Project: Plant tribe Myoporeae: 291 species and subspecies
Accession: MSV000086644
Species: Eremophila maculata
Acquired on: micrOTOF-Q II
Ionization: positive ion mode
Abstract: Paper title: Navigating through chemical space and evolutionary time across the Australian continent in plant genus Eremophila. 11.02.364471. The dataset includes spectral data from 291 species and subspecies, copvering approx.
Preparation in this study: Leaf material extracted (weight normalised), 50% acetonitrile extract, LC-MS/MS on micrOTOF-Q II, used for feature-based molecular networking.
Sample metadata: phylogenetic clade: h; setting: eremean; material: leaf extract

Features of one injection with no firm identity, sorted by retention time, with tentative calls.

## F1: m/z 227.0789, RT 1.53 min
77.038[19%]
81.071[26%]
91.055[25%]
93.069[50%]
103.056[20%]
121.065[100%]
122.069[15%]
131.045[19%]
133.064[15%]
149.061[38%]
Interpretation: [M+Na]+ of C11H12N2O2; best candidate, uncertain: Tryptophan, NC(Cc1c[nH]c2ccccc12)C(=O)O. Class: Indoles and derivatives. This ion alone may not settle the call.
Assigned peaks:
- 77.038 C6H5+
- 81.071 C6H9+
- 91.055 C7H7+
- 93.069 C7H9+
- 103.056 C8H7+
- 121.065 C8H9O+
- 131.045 C7H8NaO+ (loss of C4H4N2O)
- 133.064 C9H9O+ (loss of C2H3N2NaO)
- 149.061 C9H9O2+ (loss of C2H3N2Na)

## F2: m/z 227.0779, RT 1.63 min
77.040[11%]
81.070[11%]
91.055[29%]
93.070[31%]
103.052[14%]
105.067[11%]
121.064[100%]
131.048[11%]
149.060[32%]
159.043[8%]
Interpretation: [M+Na]+ of C11H12N2O2; best candidate, uncertain: Tryptophan, NC(Cc1c[nH]c2ccccc12)C(=O)O. Class: Indoles and derivatives. This ion alone may not settle the call.
Assigned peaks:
- 77.040 C6H5+
- 81.070 C6H9+
- 91.055 C7H7+
- 93.070 C7H9+
- 149.060 C9H9O2+ (loss of C2H3N2Na)

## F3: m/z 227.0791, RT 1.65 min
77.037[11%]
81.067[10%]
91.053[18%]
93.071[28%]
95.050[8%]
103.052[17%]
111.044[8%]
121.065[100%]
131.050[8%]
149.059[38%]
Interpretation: [M+Na]+ of C11H12N2O2; best candidate, uncertain: Tryptophan, NC(Cc1c[nH]c2ccccc12)C(=O)O. This ion alone may not settle the call.
Assigned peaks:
- 93.071 C7H9+
- 95.050 C6H7O+
- 111.044 C6H7O2+
- 121.065 C8H9O+
- 131.050 C9H7O+ (loss of C2H5N2NaO)
- 149.059 C9H9O2+ (loss of C2H3N2Na)

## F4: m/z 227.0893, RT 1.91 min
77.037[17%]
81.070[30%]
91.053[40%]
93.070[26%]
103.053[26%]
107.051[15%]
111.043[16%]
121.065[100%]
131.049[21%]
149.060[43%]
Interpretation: Tentative composition C11H15O5+. This scan alone may not settle the call.
Assigned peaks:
- 77.037 C6H5+
- 81.070 C6H9+
- 91.053 C7H7+
- 93.070 C7H9+
- 103.053 C8H7+
- 111.043 C6H7O2+
- 121.065 C8H9O+
- 131.049 C9H7O+ (loss of C2H8O4)
- 149.060 C9H9O2+ (loss of C2H6O3)
Candidates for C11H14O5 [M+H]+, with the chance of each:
- Genipin, COC(=O)C1=COC(O)C2C(CO)=CCC12 0.42
- Verbenalol, COC(=O)C1=COC(O)C2C(C)CC(=O)C12 0.07
- something else 0.51

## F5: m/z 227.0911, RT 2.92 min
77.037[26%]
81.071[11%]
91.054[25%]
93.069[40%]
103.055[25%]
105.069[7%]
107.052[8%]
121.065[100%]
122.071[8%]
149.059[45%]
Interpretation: Tentatively Genipin, COC(=O)C1=COC(O)C2C(CO)=CCC12 or a related isomer (C11H14O5, [M+H]+). Class: Prenol lipids.
Assigned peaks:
- 77.037 C6H5+
- 81.071 C6H9+
- 91.054 C7H7+
- 93.069 C7H9+
- 103.055 C8H7+
- 105.069 C8H9+
- 121.065 C8H9O+
- 149.059 C9H9O2+ (loss of C2H6O3)
Candidates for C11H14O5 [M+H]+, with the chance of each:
- Genipin, COC(=O)C1=COC(O)C2C(CO)=CCC12 0.33
- Verbenalol, COC(=O)C1=COC(O)C2C(C)CC(=O)C12 0.11
- COC1OC=C(C(=O)O)C2CC=C(CO)C12 0.03
- something else 0.53

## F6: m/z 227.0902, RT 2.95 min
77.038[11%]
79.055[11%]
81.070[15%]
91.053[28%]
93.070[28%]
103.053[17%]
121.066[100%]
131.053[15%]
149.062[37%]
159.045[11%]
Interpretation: [M+H]+ of C11H14O5; best candidate, uncertain: Genipin, COC(=O)C1=COC(O)C2C(CO)=CCC12. Class: Prenol lipids. This scan alone may not settle the call.
Assigned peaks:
- 77.038 C6H5+
- 79.055 C6H7+
- 81.070 C6H9+
- 91.053 C7H7+
- 93.070 C7H9+
- 103.053 C8H7+
- 121.066 C8H9O+
- 159.045 C10H7O2+ (loss of CH8O3)
Candidates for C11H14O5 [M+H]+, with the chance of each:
- Genipin, COC(=O)C1=COC(O)C2C(CO)=CCC12 0.62
- Verbenalol, COC(=O)C1=COC(O)C2C(C)CC(=O)C12 0.10
- COC1OC=C(C(=O)O)C2CC=C(CO)C12 0.03
- something else 0.25

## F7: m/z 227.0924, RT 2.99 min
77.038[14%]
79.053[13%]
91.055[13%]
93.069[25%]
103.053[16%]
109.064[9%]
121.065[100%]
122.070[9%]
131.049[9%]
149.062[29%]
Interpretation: Tentatively Genipin, COC(=O)C1=COC(O)C2C(CO)=CCC12 or a related isomer (C11H14O5, [M+H]+). Class: Prenol lipids.
Assigned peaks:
- 77.038 C6H5+
- 79.053 C6H7+
- 91.055 C7H7+
- 93.069 C7H9+
- 103.053 C8H7+
- 109.064 C7H9O+
- 121.065 C8H9O+
- 131.049 C9H7O+ (loss of C2H8O4)
Candidates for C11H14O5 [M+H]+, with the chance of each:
- Genipin, COC(=O)C1=COC(O)C2C(CO)=CCC12 0.33
- Verbenalol, COC(=O)C1=COC(O)C2C(C)CC(=O)C12 0.11
- COC1OC=C(C(=O)O)C2CC=C(CO)C12 0.03
- something else 0.53

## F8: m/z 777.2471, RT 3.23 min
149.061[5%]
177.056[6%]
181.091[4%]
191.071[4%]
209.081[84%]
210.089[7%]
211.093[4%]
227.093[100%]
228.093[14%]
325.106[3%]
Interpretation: Tentative composition C33H45O21+.
Assigned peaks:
- 149.061 C9H9O2+
- 177.056 C10H9O3+
- 191.071 C11H11O3+
- 209.081 C11H13O4+
- 227.093 C11H15O5+

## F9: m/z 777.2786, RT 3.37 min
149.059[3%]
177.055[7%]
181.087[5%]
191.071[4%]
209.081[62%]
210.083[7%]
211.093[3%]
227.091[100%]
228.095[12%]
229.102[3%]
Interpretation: Tentative composition C34H49O20+. This ion alone may not settle the call.
Assigned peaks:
- 177.055 C10H9O3+
- 181.087 C10H13O3+
- 209.081 C11H13O4+
- 227.091 C11H15O5+

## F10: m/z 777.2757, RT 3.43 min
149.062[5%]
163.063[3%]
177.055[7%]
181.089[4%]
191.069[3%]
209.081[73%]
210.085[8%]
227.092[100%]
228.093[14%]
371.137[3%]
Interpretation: Tentative composition C34H49O20+. This ion alone may not settle the call.
Assigned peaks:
- 177.055 C10H9O3+
- 209.081 C11H13O4+
- 227.092 C11H15O5+

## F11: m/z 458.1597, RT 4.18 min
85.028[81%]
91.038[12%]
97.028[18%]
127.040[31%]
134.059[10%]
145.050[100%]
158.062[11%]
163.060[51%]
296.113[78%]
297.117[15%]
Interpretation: Tentative composition C20H28NO11+. This scan alone may not settle the call.
Assigned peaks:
- 85.028 C4H5O2+
- 91.038 C3H7O3+
- 97.028 C5H5O2+
- 127.040 C6H7O3+
- 134.059 C8H8NO+
- 145.050 C6H9O4+
- 158.062 C10H8NO+
- 163.060 C6H11O5+
- 296.113 C14H18NO6+
Candidates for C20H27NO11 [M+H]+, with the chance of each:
- amygdalin, N#CC(OC1OC(COC2OC(CO)C(O)C(O)C2O)C(O)C(O)C1O)c1ccccc1 0.10
- something else 0.90

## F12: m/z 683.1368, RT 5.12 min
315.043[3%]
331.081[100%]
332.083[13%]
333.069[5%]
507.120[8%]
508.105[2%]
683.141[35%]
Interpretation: Tentative composition C29H31O19+. This scan alone may not settle the call.
Assigned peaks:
- 331.081 C17H15O7+
- 683.141 C29H31O19+ precursor

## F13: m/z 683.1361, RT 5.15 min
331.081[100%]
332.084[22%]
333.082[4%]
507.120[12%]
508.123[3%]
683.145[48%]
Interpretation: Tentative composition C29H31O19+. This scan alone may not settle the call.
Assigned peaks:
- 331.081 C17H15O7+
- 683.145 C29H31O19+ precursor

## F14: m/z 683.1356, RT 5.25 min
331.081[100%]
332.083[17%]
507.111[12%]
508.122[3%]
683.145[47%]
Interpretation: Tentative composition C29H31O19+. This scan alone may not settle the call.
Assigned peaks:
- 331.081 C17H15O7+
- 507.111 C23H23O13+
- 683.145 C29H31O19+ precursor

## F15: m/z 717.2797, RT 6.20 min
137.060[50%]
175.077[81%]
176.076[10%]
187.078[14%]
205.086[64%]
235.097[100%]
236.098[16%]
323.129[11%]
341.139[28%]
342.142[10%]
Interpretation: Tentative composition C36H45O15+.
Assigned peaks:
- 137.060 C8H9O2+
- 175.077 C11H11O2+
- 205.086 C12H13O3+
- 235.097 C13H15O4+
- 323.129 C20H19O4+
- 341.139 C20H21O5+

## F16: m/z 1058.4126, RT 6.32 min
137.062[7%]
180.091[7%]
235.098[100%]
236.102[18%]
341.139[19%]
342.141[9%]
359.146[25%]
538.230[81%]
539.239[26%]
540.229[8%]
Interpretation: C52H68NO22+; most likely C26H32O11 as [2M+NH4]+. No structure assigned. This ion alone may not settle the call.
Assigned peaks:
- 341.139 C20H21O5+

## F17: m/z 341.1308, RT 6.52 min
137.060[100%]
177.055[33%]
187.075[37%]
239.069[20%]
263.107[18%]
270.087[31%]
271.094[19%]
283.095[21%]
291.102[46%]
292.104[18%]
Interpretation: Reads as metal adduct ion.

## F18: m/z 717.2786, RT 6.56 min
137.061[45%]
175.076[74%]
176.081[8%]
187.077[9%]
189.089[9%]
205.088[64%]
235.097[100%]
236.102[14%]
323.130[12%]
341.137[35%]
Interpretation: Tentative composition C36H45O15+.
Assigned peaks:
- 137.061 C8H9O2+
- 175.076 C11H11O2+
- 187.077 C12H11O2+
- 189.089 C12H13O2+
- 205.088 C12H13O3+
- 235.097 C13H15O4+
- 341.137 C20H21O5+

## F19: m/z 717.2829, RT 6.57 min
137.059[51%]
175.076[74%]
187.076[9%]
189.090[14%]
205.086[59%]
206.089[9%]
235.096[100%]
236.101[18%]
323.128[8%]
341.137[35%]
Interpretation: Tentative composition C36H45O15+.
Assigned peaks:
- 137.059 C8H9O2+
- 175.076 C11H11O2+
- 187.076 C12H11O2+
- 189.090 C12H13O2+
- 205.086 C12H13O3+
- 235.096 C13H15O4+
- 323.128 C20H19O4+
- 341.137 C20H21O5+

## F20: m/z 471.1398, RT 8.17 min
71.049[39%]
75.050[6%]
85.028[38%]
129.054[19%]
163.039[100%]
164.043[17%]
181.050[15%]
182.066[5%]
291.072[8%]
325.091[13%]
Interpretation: Reads as metal adduct ion.

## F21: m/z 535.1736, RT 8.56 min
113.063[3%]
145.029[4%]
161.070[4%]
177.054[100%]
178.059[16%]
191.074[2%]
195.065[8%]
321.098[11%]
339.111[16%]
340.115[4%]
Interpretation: Ion formula C26H31O12+; adduct and structure open. This scan alone may not settle the call.
Assigned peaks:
- 177.054 C10H9O3+
- 195.065 C10H11O4+
- 321.098 C16H17O7+

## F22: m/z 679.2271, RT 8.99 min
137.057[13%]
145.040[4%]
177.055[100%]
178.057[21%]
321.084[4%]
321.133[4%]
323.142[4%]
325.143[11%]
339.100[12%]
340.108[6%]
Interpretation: Tentative composition C32H39O16+. This scan alone may not settle the call.
Assigned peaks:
- 177.055 C10H9O3+
- 321.084 C12H17O10+
- 321.133 C17H21O6+
- 323.142 C24H19O+
- 325.143 C20H21O4+
- 339.100 C23H15O3+

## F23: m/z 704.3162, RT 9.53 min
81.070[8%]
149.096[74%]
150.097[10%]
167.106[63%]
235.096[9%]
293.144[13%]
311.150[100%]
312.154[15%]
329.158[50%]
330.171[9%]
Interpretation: C32H50NO16+; most likely C32H46O16 as [M+NH4]+. No structure assigned. This scan alone may not settle the call.
Assigned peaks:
- 81.070 C6H9+
- 149.096 C10H13O+
- 167.106 C10H15O2+
- 235.096 C13H15O4+
- 311.150 C16H23O6+
- 329.158 C16H25O7+
- 330.171 C19H24NO4+

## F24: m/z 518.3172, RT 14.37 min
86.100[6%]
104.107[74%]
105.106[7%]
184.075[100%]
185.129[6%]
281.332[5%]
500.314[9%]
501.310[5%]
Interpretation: C26H49NO7P+; most likely C26H48NO7P as [M+H]+. No structure assigned. Class: Glycerophospholipids.
Assigned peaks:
- 104.107 C5H14NO+
- 500.314 C26H47NO6P+ (loss of H2O)

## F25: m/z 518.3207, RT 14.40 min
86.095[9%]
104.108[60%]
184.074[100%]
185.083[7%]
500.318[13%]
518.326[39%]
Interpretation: C26H49NO7P+; most likely C26H48NO7P as [M+H]+. No structure assigned. Class: Glycerophospholipids.
Assigned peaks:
- 86.095 C5H12N+
- 104.108 C5H14NO+
- 500.318 C26H47NO6P+ (loss of H2O)
- 518.326 C26H49NO7P+ precursor

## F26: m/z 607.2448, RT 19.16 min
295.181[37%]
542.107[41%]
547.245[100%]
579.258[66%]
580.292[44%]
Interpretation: Tentative composition C32H40NaO10+. This scan alone may not settle the call.

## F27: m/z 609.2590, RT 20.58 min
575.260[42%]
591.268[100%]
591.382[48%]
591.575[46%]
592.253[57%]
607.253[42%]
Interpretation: Tentative composition C32H42NaO10+. This scan alone may not settle the call.

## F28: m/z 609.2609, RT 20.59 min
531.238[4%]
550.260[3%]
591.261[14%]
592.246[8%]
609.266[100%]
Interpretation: Tentative composition C32H42NaO10+. This scan alone may not settle the call.
Assigned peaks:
- 591.261 C32H40NaO9+ (loss of H2O)
- 609.266 C32H42NaO10+ precursor

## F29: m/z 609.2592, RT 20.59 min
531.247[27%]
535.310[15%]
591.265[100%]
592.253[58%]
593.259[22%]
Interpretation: Tentative composition C32H42NaO10+. This scan alone may not settle the call.

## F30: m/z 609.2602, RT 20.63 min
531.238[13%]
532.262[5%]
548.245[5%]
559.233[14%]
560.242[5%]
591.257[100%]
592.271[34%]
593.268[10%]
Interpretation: Tentative composition C32H42NaO10+. This scan alone may not settle the call.
Assigned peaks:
- 591.257 C32H40NaO9+ (loss of H2O)

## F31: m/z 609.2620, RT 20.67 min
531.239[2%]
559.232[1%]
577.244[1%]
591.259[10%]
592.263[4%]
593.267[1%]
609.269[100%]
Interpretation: Tentative composition C32H42NaO10+. This scan alone may not settle the call.
Assigned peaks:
- 577.244 C31H38NaO9+ (loss of CH4O)
- 591.259 C32H40NaO9+ (loss of H2O)
- 609.269 C32H42NaO10+ precursor

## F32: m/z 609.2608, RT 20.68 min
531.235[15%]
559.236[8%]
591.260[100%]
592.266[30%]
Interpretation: Tentative composition C32H42NaO10+. This scan alone may not settle the call.
Assigned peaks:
- 591.260 C32H40NaO9+ (loss of H2O)

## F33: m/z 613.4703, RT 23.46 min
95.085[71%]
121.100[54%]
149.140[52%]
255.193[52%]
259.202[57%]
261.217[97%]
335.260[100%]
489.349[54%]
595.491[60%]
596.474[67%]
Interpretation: Tentative composition C35H65O8+. This scan alone may not settle the call.

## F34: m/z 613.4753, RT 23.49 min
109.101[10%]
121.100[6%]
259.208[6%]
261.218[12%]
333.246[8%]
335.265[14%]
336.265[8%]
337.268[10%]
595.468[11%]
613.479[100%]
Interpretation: Tentative composition C39H65O5+.
